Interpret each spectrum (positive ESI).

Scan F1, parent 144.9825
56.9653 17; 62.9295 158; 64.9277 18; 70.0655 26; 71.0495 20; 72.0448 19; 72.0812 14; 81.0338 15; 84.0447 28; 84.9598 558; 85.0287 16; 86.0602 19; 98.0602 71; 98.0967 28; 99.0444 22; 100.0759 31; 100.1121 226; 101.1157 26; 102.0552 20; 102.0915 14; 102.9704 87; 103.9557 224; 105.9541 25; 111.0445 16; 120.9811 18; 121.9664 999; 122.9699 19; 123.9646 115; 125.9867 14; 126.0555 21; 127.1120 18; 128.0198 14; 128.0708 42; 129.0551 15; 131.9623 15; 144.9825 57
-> Likely inorganic or metal-containing ion. A better scan would help confirm this. RT 2.7 min.

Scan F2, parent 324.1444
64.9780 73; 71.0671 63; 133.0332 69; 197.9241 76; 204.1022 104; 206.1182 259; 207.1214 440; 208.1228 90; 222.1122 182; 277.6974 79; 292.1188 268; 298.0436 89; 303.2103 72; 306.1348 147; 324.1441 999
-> Tentative composition C16H22NO6+. A better scan would help confirm this. RT 2.7 min.

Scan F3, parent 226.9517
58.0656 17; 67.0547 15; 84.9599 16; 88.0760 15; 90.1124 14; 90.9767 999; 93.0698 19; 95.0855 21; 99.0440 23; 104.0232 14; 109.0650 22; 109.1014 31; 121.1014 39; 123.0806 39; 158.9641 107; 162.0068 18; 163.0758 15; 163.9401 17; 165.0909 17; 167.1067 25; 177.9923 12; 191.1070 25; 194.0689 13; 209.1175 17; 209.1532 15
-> Reads as salt cluster ion (C3HO4F3Na3+). RT 2.7 min.

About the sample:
Acquired on: Q Exactive
Study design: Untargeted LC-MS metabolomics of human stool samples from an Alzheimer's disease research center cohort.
Run type: pooled QC
Title: U19 Stanford ADRC Samples
